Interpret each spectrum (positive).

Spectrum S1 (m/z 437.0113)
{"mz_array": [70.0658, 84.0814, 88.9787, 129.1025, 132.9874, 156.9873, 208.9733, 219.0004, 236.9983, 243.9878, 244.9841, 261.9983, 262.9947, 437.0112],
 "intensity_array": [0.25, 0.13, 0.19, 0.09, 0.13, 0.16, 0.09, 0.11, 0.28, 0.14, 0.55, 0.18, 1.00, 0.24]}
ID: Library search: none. No formula scored well. Small ions: 129.1025 C6H13N2O+, 84.0814 C5H10N+, 70.0658 C4H8N+. It comes off at 2.7 min.

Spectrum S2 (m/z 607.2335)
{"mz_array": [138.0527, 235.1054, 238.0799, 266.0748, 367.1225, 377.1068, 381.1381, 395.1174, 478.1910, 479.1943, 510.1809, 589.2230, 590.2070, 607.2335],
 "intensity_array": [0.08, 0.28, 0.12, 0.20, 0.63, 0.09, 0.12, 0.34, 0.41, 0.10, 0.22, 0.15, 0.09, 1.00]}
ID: Ion C24H36N6NaO11+, likely [M+Na]+ of C24H36N6O11; structure open. Another ion of the same compound would help confirm this. It comes off at 2.8 min.
Peaks: 607.2335 precursor; 590.2070 C24H33N5NaO11+; 589.2230 C24H34N6NaO10+; 510.1809 C19H29N5NaO10+; 478.1910 C19H29N5NaO8+; 138.0527 C5H9NNaO2+

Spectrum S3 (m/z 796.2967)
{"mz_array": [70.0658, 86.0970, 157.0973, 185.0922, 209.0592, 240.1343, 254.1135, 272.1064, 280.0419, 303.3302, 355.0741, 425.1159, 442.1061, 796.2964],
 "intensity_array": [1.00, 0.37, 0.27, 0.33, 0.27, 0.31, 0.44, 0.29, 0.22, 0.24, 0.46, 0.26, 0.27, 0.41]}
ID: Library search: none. No formula scored well. Small ions: 157.0973 C7H13N2O2+, 86.0970 C5H12N+, 70.0658 C4H8N+. It comes off at 2.8 min.

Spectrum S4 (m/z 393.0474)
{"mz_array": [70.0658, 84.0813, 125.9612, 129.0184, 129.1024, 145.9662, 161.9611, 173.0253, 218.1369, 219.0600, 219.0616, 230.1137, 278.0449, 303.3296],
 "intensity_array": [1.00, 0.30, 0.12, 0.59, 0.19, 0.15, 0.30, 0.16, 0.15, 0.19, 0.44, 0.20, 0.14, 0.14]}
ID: Reads as inorganic or metal-containing ion. A better scan would help confirm this. It comes off at 2.9 min.

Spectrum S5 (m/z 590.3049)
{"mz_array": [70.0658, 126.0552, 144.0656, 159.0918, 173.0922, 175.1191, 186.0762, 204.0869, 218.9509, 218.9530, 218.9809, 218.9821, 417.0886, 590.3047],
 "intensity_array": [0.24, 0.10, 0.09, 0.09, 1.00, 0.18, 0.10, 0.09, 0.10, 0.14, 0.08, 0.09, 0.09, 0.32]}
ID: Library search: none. No formula scored well. Small ions: 173.0922 C7H13N2O3+, 159.0918 C10H11N2+, 144.0656 C6H10NO3+, 126.0552 C6H8NO2+, 70.0658 C4H8N+. It comes off at 2.9 min.

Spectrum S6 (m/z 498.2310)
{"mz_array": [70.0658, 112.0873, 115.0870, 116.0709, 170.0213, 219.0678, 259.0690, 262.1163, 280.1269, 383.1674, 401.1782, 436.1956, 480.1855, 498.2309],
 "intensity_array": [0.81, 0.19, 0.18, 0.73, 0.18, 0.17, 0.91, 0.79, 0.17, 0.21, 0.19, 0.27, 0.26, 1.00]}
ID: Ion C20H32N7O8+, likely [M+H]+ of C20H31N7O8; structure open. It comes off at 3.0 min.
Peaks: 498.2309 precursor; 436.1956 C18H26N7O6+; 401.1782 C15H25N6O7+; 383.1674 C15H23N6O6+; 280.1269 C8H18N5O6+; 262.1163 C8H16N5O5+; 259.0690 C8H11N4O6+; 219.0678 C13H7N4+; 116.0709 C5H10NO2+; 115.0870 C5H11N2O+; 112.0873 C5H10N3+; 70.0658 C4H8N+

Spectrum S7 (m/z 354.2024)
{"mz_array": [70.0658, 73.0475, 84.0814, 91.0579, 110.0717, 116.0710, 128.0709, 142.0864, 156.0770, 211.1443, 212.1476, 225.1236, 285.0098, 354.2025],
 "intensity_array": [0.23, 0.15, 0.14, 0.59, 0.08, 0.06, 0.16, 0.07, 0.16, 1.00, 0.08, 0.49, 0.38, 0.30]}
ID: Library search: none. No formula scored well. Small ions: 156.0770 C6H10N3O2+, 142.0864 C7H12NO2+, 128.0709 C6H10NO2+, 116.0710 C5H10NO2+, 110.0717 C5H8N3+, 84.0814 C5H10N+, 70.0658 C4H8N+. It comes off at 3.0 min.

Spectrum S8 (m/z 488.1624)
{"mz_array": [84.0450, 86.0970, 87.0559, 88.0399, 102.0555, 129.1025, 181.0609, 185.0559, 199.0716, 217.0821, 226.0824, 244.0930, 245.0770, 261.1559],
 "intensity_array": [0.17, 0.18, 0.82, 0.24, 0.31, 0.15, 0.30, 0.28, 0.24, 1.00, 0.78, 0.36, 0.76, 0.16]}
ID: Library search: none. Ranked ion formulas (unconfirmed): C18H26N5O11+ (score 0.38, explains 100%). Small ions: 129.1025 C6H13N2O+, 102.0555 C4H8NO2+, 88.0399 C3H6NO2+, 87.0559 C3H7N2O+, 86.0970 C5H12N+, 84.0450 C4H6NO+. It comes off at 3.1 min.

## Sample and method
Organism or sample type: Vipera
MS platform: Q Exactive HF
Preparation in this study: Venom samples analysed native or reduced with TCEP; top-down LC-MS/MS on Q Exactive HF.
Material: venom
Treatment: native (not reduced)
Project: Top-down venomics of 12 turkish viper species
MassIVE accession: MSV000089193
